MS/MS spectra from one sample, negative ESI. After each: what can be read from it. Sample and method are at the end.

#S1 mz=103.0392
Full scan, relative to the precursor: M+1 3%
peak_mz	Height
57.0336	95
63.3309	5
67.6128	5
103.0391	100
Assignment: The ion is C4H7O3-. A better scan would help confirm this. Estimated probability 0.95. Eluted at 0.8 min. CE 57.
Assigned peaks: 57.0336 C3H5O- (loss of CH2O2) | 103.0391 precursor

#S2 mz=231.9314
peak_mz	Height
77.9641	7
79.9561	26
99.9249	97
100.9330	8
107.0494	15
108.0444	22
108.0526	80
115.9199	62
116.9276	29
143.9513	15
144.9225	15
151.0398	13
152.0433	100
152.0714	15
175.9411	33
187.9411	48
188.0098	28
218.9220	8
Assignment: Likely inorganic or metal-containing ion. A better scan would help confirm this. Estimated probability 0.78. Eluted at 0.8 min. CE 57.

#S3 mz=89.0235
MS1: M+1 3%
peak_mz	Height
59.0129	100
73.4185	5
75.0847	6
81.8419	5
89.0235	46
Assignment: C3H5O3-; most likely C3H6O3 as [M-H]-. No structure assigned. A better scan would help confirm this. Estimated probability 0.73. Eluted at 0.7 min. CE 57.
Assigned peaks: 59.0129 C2H3O2- (loss of CH2O) | 89.0235 precursor
Ranked candidates for C3H6O3 [M-H]-: 3-hydroxypropionic acid, O=C(O)CCO, p=0.05 | Methoxyacetic acid, COCC(=O)O, p=0.03 | 3-(hydroxymethyl)oxiran-2-ol, OCC1OC1O, p=0.03 | not listed, p=0.89

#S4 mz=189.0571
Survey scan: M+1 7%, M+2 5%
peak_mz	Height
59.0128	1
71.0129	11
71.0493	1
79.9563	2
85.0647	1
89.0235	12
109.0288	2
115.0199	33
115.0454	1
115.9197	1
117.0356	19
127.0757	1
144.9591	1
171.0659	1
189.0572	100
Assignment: Candidate ion formulas, none certain: C8H13O3S- (score 0.85, explains 83%). Top candidate: [M-H]- of C8H14O3S. Assuming C8H13O3S-: fragment formulas: 117.0356 C5H9OS-, 115.0199 C5H7OS-, 109.0288 C6H5O2-, 89.0235 C3H5O3-, 71.0129 C3H3O2-. Eluted at 1.0 min. CE 57.

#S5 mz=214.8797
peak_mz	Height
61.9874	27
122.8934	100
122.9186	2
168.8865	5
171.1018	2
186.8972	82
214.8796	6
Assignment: Likely inorganic or metal-containing ion. Estimated probability 0.80. Eluted at 0.7 min. CE 57.

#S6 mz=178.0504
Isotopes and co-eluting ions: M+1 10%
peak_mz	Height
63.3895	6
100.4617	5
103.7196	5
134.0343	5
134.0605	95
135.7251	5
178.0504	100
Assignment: C9H8NO3-; most likely C9H9NO3 as [M-H]-. No structure assigned. Estimated probability 0.98. Eluted at 1.0 min. CE 57.
Assigned peaks: 134.0605 C8H8NO- (loss of CO2) | 178.0504 precursor
Ranked candidates for C9H9NO3 [M-H]-: Hippuric acid, O=C(O)CNC(=O)c1ccccc1, p=0.14 | 4-Acetamidobenzoic acid, CC(=O)Nc1ccc(C(=O)O)cc1, p=0.10 | not listed, p=0.76

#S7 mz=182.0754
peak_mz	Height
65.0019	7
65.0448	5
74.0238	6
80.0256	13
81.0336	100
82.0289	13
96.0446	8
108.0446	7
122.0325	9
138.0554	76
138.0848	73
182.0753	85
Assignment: Mass differences fit CO2 to 138.0848. The spectrum may be mixed. Eluted at 0.8 min. CE 57.

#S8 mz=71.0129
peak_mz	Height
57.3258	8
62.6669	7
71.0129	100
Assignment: The ion is C3H3O2-. May be an in-source fragment. Eluted at 0.6 min. CE 57.

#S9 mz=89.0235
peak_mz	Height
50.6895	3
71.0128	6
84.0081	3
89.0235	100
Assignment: C3H5O3-; most likely C3H6O3 as [M-H]-. No structure assigned. A better scan would help confirm this. Estimated probability 0.86. Eluted at 1.0 min. CE 57.
Assigned peaks: 71.0128 C3H3O2- (loss of H2O) | 89.0235 precursor
Ranked candidates for C3H6O3 [M-H]-: Dihydroxyacetone, O=C(CO)CO, p=0.34 | Lactic acid, CC(O)C(=O)O, p=0.14 | 1,1-dihydroxypropan-2-one, CC(=O)C(O)O, p=0.05 | not listed, p=0.47

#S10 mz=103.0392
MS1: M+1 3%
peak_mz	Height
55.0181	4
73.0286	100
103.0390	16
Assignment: The ion is C4H7O3-. A better scan would help confirm this. Estimated probability 0.97. Eluted at 0.6 min. CE 57.
Assigned peaks: 73.0286 C3H5O2- (loss of CH2O) | 103.0390 precursor

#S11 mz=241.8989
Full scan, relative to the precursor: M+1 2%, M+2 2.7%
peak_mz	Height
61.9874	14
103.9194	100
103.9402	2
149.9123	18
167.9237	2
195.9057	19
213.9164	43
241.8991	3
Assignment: Likely inorganic or metal-containing ion. Estimated probability 0.80. Eluted at 0.7 min. CE 57.

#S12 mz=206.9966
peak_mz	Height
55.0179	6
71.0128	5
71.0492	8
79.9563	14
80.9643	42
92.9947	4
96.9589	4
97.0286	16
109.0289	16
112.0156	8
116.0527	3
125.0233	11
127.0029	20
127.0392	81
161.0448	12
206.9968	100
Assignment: [M-H]- of C6H8O6S; best candidate, uncertain: furaneol sulfate, CC1=C(OS(=O)(=O)O)C(=O)C(C)O1. Estimated probability 0.70. The spectrum may be mixed. Eluted at 0.8 min. CE 57.
Assigned peaks: 55.0179 C3H3O- | 71.0128 C3H3O2- | 71.0492 C4H7O- | 80.9643 HO3S- | 96.9589 HO4S- | 97.0286 C5H5O2- | 109.0289 C6H5O2- (loss of H2O4S) | 125.0233 C6H5O3- (loss of H2O3S) | 127.0029 C5H3O4- (loss of CH4O2S) | 127.0392 C6H7O3- (loss of SO3) | 206.9968 precursor
Ranked candidates for C6H8O6S [M-H]-: furaneol sulfate, CC1=C(OS(=O)(=O)O)C(=O)C(C)O1, p=0.70 | 4.5-Dimethyl-3-hydroxy-2,5-dihydrofuran-2-one sulfate, CC1=C(OS(=O)(=O)O)C(=O)OC1C, p=0.04 | not listed, p=0.26

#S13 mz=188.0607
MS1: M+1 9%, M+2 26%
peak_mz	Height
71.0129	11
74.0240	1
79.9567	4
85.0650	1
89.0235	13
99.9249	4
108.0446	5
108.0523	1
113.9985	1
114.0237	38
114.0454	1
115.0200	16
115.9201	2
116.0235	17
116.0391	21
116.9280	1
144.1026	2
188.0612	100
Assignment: No annotation. Eluted at 1.0 min. CE 57.

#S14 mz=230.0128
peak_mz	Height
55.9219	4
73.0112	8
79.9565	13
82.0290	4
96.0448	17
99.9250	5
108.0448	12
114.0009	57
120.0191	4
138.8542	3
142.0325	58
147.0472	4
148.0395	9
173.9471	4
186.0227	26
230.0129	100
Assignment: [M-H]- of C8H9NO5S; best candidate, uncertain: O=C(O)C1CSC2(C(=O)O)CCC(=O)N12. Estimated probability 0.53. Eluted at 0.8 min. CE 57.
Assigned peaks: 73.0112 C3H5S- | 82.0290 C4H4NO- | 96.0448 C5H6NO- | 108.0448 C6H6NO- | 114.0009 C4H4NOS- | 142.0325 C6H8NOS- (loss of C2O4) | 148.0395 C8H6NO2- (loss of H2O3S) | 186.0227 C7H8NO3S- (loss of CO2) | 230.0129 precursor
Ranked candidates for C8H9NO5S [M-H]-: O=C(O)C1CSC2(C(=O)O)CCC(=O)N12, p=0.53 | not listed, p=0.47

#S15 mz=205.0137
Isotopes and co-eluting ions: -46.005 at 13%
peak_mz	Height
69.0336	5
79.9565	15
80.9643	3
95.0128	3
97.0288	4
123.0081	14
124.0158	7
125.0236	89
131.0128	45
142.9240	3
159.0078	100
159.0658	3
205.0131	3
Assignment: Ion formula probably C10H5O5-. Estimated probability 0.81. Eluted at 0.9 min. CE 57.

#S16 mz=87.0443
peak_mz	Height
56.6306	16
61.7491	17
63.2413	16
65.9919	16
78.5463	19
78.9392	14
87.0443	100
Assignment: The ion is C4H7O2-. May be an in-source fragment. Eluted at 0.8 min. CE 57.

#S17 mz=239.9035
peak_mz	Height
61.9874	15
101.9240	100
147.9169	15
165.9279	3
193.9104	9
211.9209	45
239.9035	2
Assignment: Likely inorganic or metal-containing ion. Estimated probability 0.80. Eluted at 0.7 min. CE 57.

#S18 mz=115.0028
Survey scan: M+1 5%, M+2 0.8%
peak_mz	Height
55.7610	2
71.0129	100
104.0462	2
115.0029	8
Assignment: C4H3O4-; most likely C4H4O4 as [M-H]-. No structure assigned. A better scan would help confirm this. Estimated probability 0.90. Eluted at 0.6 min. CE 57.
Assigned peaks: 71.0129 C3H3O2- (loss of CO2) | 115.0029 precursor
Ranked candidates for C4H4O4 [M-H]-: Fumaric acid, O=C(O)C=CC(=O)O, p=0.20 | 3-hydroxy-4-oxobut-2-enoic acid, O=CC(O)=CC(=O)O, p=0.05 | not listed, p=0.75

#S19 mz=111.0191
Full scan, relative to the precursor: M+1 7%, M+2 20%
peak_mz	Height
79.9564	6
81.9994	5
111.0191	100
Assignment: Ion formula probably C4H3N2O2-. A better scan would help confirm this. Eluted at 0.8 min. CE 57.

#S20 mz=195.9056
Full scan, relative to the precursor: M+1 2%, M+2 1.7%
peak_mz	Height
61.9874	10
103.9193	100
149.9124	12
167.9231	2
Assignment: Likely inorganic or metal-containing ion. Estimated probability 0.80. Eluted at 0.7 min. CE 57.

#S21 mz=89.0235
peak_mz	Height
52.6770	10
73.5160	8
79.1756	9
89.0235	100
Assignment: Ion formula probably C3H5O3-. May be an in-source fragment. Eluted at 0.7 min. CE 57.

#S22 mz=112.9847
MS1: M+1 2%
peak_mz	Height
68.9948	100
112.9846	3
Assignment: [M-H]- of C2HF3O2, probably Trifluoroacetic acid, O=C(O)C(F)(F)F. Class: Carboxylic acids and derivatives. A better scan would help confirm this. Estimated probability 0.77. Eluted at 0.9 min. CE 57.
Assigned peaks: 68.9948 CF3- (loss of CO2) | 112.9846 precursor
Ranked candidates for C2HF3O2 [M-H]-: Trifluoroacetic acid, O=C(O)C(F)(F)F, p=0.77 | not listed, p=0.23

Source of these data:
Acquired on: Thermo Q Exactive HF hybrid Orbitrap
Study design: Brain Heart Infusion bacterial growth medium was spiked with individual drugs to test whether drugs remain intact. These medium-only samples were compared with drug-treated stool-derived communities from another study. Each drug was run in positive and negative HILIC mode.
Run type: medium control
Medium: Brain Heart Infusion
Material: bacterial growth medium
Sample: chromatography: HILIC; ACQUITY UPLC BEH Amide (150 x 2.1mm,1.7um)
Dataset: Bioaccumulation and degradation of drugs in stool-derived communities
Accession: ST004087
